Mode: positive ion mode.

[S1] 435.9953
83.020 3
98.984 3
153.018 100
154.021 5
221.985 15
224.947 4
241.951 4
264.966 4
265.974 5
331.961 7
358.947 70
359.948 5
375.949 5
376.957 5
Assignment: Likely inorganic or metal-containing ion. RT = 2.4 min

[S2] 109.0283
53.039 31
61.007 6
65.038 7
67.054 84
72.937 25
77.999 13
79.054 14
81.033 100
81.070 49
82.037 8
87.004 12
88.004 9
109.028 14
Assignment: Composition C6H5O2+; not identified further. May be an in-source fragment. RT = 2.4 min

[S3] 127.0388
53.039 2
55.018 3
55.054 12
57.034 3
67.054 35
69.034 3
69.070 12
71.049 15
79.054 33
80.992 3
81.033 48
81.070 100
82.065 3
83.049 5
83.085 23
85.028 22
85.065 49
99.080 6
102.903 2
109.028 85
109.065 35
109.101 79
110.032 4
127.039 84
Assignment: Best ion formula, uncertain: C6H7O3+. May be an in-source fragment. RT = 2.4 min

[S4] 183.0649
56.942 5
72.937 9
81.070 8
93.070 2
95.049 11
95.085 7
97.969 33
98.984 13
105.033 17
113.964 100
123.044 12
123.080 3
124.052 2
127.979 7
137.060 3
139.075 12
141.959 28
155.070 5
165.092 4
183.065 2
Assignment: Likely formula C9H10O4 ([M+H]+, ion C9H11O4+). Much of the strong signal is not assigned to this ion. RT = 2.4 min

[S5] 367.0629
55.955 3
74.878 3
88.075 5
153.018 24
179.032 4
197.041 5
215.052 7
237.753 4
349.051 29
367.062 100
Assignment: Likely Theogallin, O=C(OC1CC(O)(C(=O)O)CC(O)C1O)c1cc(O)c(O)c(O)c1 or a close isomer (C14H16O10, [M+Na]+). RT = 2.4 min.
Ranked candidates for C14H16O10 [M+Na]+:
  Theogallin, O=C(OC1CC(O)(C(=O)O)CC(O)C1O)c1cc(O)c(O)c(O)c1, p=44%
  4-O-Galloylquinic acid, O=C(OC1C(O)CC(O)(C(=O)O)CC1O)c1cc(O)c(O)c(O)c1, p=23%
  O=C(OC1(C(=O)O)CC(O)C(O)C(O)C1)c1cc(O)c(O)c(O)c1, p=10%
  other, p=23%
Peak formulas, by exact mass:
  m/z 367.062 C14H16NaO10+ (precursor)
  m/z 349.051 C14H14NaO9+ loss of H2O
  m/z 215.052 C7H12NaO6+
  m/z 197.041 C7H10NaO5+
  m/z 179.032 C7H8NaO4+
  m/z 153.018 C7H5O4+

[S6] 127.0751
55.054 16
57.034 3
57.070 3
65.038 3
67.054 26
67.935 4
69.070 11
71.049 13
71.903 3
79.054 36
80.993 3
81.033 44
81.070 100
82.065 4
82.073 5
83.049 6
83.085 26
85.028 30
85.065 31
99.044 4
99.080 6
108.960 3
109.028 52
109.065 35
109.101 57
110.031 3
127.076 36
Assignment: Likely formula C7H10O2 ([M+H]+, ion C7H11O2+). RT = 2.4 min.
Ranked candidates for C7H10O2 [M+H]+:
  2-oxohept-3-enal, CCCC=CC(=O)C=O, p=8%
  5-propylfuran-3-one, CCCC1=CC(=O)CO1, p=6%
  2-propylbut-2-enedial, CCCC(C=O)=CC=O, p=4%
  4-oxohept-2-enal, CCCC(=O)C=CC=O, p=4%
  other, p=78%
Peak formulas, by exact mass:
  m/z 127.076 C7H11O2+ (precursor)
  m/z 109.065 C7H9O+ loss of H2O
  m/z 99.080 C6H11O+ loss of CO
  m/z 99.044 C5H7O2+ loss of C2H4
  m/z 85.065 C5H9O+ loss of C2H2O
  m/z 85.028 C4H5O2+ loss of C3H6
  m/z 83.085 C6H11+ loss of CO2
  m/z 83.049 C5H7O+ loss of C2H4O
  m/z 81.070 C6H9+ loss of CH2O2
  m/z 81.033 C5H5O+ loss of C2H6O
  m/z 79.054 C6H7+ loss of CH4O2
  m/z 71.049 C4H7O+ loss of C3H4O
  m/z 69.070 C5H9+ loss of C2H2O2
  m/z 67.054 C5H7+ loss of C2H4O2
  m/z 55.054 C4H7+ loss of C3H4O2

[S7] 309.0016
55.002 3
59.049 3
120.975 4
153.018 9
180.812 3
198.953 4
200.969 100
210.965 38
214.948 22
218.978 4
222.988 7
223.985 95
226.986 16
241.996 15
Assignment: Likely inorganic or metal-containing ion. RT = 2.4 min

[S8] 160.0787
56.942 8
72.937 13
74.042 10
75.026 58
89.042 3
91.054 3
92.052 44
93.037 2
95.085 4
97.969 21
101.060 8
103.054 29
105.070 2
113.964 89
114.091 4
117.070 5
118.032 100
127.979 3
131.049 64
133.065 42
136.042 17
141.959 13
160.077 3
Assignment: Precursor loses C3H6 to 118.032. RT = 2.4 min

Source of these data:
Listed for the study as a whole: Aspergillaceae sp., Meruliaceae sp.
Mass spectrometer: Q Exactive Plus
Preparation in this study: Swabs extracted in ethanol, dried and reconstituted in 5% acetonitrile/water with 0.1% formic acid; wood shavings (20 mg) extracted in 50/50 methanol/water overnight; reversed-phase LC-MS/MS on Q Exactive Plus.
Extract: 50/50 methanol/water
Material: unwetted wood shavings
Data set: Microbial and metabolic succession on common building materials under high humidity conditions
